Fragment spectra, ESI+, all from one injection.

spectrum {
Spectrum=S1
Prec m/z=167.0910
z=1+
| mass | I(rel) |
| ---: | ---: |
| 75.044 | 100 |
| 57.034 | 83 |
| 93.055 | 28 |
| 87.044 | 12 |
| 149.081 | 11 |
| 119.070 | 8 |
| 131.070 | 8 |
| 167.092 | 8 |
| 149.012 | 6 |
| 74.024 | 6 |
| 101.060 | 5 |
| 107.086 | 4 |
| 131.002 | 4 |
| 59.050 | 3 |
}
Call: Likely Diglycerol, OCC(O)COCC(O)CO (C6H14O5, [M+H]+). (p = 0.75). It comes off at 0.8 min.
Fragment ions: m/z 57.034 C3H5O+ | m/z 75.044 C3H7O2+ (loss of C3H8O3) | m/z 87.044 C4H7O2+ (loss of C2H8O3) | m/z 93.055 C3H9O3+ (loss of C3H6O2) | m/z 101.060 C5H9O2+ (loss of CH6O3) | m/z 119.070 C5H11O3+ (loss of CH4O2) | m/z 131.070 C6H11O3+ (loss of 2 H2O) | m/z 149.081 C6H13O4+ (loss of H2O) | m/z 167.092 precursor
Possible structures for C6H14O5 [M+H]+ (probability): 0.75 Diglycerol, OCC(O)COCC(O)CO | 0.25 none of these

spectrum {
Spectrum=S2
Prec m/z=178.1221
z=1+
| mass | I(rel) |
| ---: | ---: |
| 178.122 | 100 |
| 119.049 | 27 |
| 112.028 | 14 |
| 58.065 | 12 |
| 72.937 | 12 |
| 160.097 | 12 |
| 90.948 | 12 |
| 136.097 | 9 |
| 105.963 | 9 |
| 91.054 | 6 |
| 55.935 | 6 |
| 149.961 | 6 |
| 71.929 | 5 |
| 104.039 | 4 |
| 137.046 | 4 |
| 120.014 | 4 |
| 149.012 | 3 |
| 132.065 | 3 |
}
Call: C11H16NO+; most likely C11H15NO as [M+H]+. No structure assigned. It comes off at 0.9 min.

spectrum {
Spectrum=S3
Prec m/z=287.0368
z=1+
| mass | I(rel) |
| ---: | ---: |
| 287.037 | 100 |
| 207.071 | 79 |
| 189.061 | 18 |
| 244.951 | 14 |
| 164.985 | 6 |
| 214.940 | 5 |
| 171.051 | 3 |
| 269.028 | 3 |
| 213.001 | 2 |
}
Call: Ion formula probably C10H16NaO4S2+. Another ion of the same compound would help confirm this. Some main peaks are unassigned, so the spectrum may be mixed. It comes off at 0.9 min.

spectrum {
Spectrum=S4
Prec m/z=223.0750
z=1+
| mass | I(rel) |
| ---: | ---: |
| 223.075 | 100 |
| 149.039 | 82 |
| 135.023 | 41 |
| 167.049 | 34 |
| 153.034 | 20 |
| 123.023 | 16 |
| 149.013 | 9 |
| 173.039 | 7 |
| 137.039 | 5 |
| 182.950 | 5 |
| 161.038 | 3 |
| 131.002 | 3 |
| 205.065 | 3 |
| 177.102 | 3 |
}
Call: Ion formula probably C10H16NaO2S+. Another ion of the same compound would help confirm this. (p = 0.81). It comes off at 0.9 min.
Fragment ions: m/z 123.023 C5H8NaS+ | m/z 135.023 C6H8NaS+ (loss of C4H8O2) | m/z 137.039 C6H10NaS+ (loss of C4H6O2) | m/z 149.039 C7H10NaS+ (loss of C3H6O2) | m/z 153.034 C6H10NaOS+ (loss of C4H6O) | m/z 167.049 C7H12NaOS+ (loss of C3H4O) | m/z 223.075 precursor

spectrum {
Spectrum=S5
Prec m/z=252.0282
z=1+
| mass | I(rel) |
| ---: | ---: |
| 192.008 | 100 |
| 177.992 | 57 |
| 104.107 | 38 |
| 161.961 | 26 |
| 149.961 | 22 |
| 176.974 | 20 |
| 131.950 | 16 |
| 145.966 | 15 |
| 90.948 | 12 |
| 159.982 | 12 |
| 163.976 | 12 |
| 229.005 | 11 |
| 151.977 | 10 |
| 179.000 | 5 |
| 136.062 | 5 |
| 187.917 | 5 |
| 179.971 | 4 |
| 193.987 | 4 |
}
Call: Reads as iron adduct ion (FeC7H16O6+). (p = 0.90). It comes off at 1.0 min.

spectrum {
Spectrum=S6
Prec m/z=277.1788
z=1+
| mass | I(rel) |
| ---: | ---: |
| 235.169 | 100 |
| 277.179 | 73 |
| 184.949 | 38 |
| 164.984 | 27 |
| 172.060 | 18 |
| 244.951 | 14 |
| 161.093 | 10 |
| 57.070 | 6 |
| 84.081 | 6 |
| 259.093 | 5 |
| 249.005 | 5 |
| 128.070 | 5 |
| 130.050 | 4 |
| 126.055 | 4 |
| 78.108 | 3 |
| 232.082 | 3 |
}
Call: Ion formula probably C17H25O3+. This scan alone may not settle the call. It comes off at 0.8 min.

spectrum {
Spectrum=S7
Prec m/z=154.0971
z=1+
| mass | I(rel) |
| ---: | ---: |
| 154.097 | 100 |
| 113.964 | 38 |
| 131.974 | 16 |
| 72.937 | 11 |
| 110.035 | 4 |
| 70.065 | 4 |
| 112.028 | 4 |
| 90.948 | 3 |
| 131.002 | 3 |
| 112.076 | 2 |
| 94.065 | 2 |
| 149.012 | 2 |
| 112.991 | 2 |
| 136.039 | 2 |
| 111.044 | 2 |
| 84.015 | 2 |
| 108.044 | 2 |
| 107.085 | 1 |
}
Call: Ion formula C7H12N3O+; adduct and structure open. This scan alone may not settle the call. It comes off at 1.0 min.

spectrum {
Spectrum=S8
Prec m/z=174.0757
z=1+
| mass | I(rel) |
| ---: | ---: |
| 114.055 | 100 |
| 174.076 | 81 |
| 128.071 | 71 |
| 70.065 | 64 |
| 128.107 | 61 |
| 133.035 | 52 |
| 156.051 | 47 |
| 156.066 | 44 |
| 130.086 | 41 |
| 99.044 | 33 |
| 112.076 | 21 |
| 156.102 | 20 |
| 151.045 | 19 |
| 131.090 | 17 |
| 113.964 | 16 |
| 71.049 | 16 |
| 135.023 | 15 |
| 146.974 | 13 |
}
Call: C7H12NO4+; most likely C7H11NO4 as [M+H]+. No structure assigned. (p = 0.77). It comes off at 0.8 min.
Fragment ions: m/z 70.065 C4H8N+ | m/z 71.049 C4H7O+ | m/z 99.044 C5H7O2+ (loss of C2H5NO2) | m/z 112.076 C6H10NO+ (loss of CH2O3) | m/z 114.055 C5H8NO2+ (loss of C2H4O2) | m/z 128.071 C6H10NO2+ (loss of CH2O2) | m/z 130.086 C6H12NO2+ (loss of CO2) | m/z 156.066 C7H10NO3+ (loss of H2O) | m/z 174.076 precursor

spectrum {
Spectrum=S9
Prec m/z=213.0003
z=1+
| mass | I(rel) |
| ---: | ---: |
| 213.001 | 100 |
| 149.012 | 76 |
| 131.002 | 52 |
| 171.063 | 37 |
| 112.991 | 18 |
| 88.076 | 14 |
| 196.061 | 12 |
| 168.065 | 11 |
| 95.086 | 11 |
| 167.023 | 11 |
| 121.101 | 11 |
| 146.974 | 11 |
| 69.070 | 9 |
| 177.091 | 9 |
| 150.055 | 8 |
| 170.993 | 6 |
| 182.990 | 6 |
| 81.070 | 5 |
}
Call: Unassigned. It comes off at 1.0 min.

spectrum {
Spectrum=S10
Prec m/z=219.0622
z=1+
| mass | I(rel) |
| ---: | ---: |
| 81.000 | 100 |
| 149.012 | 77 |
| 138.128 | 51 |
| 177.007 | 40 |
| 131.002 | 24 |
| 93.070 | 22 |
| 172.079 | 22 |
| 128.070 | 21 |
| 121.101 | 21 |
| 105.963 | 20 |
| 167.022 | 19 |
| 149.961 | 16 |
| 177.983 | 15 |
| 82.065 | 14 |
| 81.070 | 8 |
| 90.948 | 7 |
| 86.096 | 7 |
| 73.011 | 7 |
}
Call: Fragments with one fitting formula: 128.070 C6H10NO2+, 93.070 C7H9+, 86.096 C5H12N+, 82.065 C5H8N+, 81.070 C6H9+. It comes off at 1.0 min.

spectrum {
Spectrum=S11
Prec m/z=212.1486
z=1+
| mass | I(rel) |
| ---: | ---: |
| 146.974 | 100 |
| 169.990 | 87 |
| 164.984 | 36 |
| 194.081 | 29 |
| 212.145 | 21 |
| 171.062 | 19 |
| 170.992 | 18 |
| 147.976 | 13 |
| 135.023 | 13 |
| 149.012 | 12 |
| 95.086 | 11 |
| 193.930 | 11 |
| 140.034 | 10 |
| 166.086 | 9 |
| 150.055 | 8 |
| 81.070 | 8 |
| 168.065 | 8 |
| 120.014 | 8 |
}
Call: Ion formula probably C8H22NO5+. Another ion of the same compound would help confirm this. Some main peaks are unassigned, so the spectrum may be mixed. It comes off at 0.8 min.

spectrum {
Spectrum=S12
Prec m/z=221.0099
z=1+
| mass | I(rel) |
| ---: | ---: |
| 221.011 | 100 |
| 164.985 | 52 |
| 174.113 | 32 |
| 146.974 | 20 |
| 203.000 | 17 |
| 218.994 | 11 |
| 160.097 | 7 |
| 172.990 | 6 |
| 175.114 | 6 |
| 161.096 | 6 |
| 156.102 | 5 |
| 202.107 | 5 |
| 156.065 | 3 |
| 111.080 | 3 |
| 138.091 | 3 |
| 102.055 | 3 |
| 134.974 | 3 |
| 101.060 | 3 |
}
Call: Precursor loses H2O to 203.000. It comes off at 0.9 min.

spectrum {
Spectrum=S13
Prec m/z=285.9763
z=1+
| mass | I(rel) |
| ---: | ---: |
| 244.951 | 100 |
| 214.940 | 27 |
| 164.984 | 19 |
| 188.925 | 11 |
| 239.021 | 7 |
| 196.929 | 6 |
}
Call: Reads as inorganic or metal-containing ion. (p = 0.80). It comes off at 0.8 min.

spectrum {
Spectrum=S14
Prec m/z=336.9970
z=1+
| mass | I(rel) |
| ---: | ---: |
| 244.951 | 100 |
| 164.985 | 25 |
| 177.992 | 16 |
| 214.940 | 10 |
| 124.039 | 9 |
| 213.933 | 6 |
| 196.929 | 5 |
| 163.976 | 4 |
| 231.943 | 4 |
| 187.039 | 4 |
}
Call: Reads as inorganic or metal-containing ion. (p = 0.80). It comes off at 0.8 min.

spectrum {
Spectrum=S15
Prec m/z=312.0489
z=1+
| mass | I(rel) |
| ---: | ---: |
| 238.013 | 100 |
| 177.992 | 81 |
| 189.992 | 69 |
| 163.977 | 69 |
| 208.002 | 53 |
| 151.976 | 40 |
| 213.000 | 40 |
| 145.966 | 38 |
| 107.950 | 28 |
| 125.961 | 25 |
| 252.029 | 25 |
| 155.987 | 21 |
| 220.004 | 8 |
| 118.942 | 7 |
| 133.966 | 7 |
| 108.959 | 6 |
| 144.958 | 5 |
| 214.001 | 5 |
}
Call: Reads as iron adduct ion (FeC9H20O8+). (p = 0.84). It comes off at 0.9 min.

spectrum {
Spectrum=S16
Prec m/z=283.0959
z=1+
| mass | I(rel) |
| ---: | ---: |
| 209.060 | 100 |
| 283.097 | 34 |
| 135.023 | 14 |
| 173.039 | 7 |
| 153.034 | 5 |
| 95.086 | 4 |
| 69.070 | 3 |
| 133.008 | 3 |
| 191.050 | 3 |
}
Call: Ranked ion formulas (unconfirmed): C17H15O4+, score 0.72. It comes off at 0.9 min.

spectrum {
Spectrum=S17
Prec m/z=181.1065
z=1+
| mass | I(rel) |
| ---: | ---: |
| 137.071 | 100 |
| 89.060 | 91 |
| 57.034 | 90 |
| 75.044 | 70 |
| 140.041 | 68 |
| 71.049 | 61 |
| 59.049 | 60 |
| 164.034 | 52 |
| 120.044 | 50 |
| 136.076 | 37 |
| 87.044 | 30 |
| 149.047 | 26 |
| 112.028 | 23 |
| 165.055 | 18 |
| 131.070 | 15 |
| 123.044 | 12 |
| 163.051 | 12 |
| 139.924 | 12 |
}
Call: C7H17O5+; most likely C7H16O5 as [M+H]+. No structure assigned. It comes off at 0.9 min.

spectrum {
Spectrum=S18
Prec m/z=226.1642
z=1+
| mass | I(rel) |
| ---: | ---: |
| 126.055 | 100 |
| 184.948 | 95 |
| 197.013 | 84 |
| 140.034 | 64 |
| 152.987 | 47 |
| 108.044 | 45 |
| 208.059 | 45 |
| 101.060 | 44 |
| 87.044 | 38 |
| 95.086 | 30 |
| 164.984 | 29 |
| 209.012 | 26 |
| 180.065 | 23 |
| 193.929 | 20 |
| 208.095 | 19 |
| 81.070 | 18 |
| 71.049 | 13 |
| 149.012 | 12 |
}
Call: Fragments with one fitting formula: 95.086 C7H11+, 81.070 C6H9+. It comes off at 0.8 min.

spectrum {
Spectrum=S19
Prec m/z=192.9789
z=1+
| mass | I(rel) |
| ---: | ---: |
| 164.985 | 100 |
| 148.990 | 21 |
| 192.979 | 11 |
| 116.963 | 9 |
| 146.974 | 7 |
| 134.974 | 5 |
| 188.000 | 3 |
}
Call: Reads as inorganic or metal-containing ion. (p = 0.80). It comes off at 0.8 min.

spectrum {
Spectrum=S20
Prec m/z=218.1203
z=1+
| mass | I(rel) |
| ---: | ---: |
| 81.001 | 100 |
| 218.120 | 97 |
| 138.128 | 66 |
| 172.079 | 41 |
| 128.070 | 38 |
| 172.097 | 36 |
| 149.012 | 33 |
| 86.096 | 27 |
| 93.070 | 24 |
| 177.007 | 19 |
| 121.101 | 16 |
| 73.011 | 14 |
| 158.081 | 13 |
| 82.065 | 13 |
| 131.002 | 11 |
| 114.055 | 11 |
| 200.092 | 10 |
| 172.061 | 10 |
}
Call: C10H20NO2S+; most likely C10H19NO2S as [M+H]+. No structure assigned. Class: Sulfonyls. (p = 0.88). It comes off at 0.8 min.
Fragment ions: m/z 73.011 C3H5S+ | m/z 81.001 CH5O2S+ | m/z 82.065 C5H8N+ | m/z 86.096 C5H12N+ | m/z 93.070 C7H9+ | m/z 114.055 C5H8NO2+ | m/z 121.101 C9H13+ (loss of CH7NO2S) | m/z 128.070 C6H10NO2+ (loss of C4H10S) | m/z 138.128 C9H16N+ (loss of CH4O2S) | m/z 172.079 C8H14NOS+ (loss of C2H6O) | m/z 218.120 precursor
Possible structures for C10H19NO2S [M+H]+ (probability): 0.46 9-methylsulfonylnonanenitrile, CS(=O)(=O)CCCCCCCCC#N | 0.54 none of these

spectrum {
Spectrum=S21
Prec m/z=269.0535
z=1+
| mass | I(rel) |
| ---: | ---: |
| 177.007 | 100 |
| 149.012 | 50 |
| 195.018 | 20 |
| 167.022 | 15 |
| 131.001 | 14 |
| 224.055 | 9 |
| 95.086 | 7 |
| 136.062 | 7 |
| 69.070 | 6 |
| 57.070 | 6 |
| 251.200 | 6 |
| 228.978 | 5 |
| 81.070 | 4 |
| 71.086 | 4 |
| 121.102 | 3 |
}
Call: Reads as metal adduct ion. (p = 0.77). It comes off at 0.8 min.

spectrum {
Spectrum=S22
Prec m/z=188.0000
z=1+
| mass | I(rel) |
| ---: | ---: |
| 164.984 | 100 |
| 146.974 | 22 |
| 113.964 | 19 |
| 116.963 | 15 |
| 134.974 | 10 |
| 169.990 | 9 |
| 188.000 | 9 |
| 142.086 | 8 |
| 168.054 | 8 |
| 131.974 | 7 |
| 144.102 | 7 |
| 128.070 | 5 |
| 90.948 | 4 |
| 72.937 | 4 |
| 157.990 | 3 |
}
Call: Reads as inorganic or metal-containing ion. (p = 0.80). It comes off at 1.0 min.

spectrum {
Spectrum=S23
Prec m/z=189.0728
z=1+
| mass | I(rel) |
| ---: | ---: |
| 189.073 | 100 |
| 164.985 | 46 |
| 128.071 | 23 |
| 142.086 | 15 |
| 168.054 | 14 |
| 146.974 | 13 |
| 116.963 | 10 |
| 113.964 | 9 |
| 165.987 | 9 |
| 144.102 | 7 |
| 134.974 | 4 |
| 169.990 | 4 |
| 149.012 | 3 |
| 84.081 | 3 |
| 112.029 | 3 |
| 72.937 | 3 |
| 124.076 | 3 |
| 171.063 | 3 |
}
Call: Ion formula C6H14NaO5+; adduct and structure open. Another ion of the same compound would help confirm this. It comes off at 1.0 min.

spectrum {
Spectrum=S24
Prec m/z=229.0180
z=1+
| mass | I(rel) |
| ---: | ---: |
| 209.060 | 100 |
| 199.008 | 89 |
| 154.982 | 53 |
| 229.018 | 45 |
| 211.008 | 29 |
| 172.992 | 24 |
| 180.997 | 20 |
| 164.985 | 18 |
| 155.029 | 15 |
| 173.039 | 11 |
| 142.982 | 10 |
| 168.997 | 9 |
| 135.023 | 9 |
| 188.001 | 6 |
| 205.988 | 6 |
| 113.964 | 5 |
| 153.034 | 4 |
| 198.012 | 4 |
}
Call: Precursor loses H2O to 211.008, CH2O to 199.008. It comes off at 0.8 min.

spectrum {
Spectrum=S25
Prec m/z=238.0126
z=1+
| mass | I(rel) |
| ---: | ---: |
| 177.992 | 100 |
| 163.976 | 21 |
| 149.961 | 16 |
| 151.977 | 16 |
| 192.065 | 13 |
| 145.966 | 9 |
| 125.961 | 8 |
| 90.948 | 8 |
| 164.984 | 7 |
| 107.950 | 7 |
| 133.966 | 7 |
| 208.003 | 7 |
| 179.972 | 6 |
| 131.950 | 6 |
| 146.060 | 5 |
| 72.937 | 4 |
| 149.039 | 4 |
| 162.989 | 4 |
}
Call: Reads as inorganic or metal-containing ion. (p = 0.80). It comes off at 1.0 min.

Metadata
Organism: Equus quagga boehmi
Acquired on: Q Exactive
Preparation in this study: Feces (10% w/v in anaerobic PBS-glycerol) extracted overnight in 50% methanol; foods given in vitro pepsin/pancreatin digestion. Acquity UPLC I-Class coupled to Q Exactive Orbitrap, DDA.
Extract: 50% methanol
Method: LC-MS/MS, Q Exactive, DDA
Material: feces
Dataset: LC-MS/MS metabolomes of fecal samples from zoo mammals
Keywords: Feces
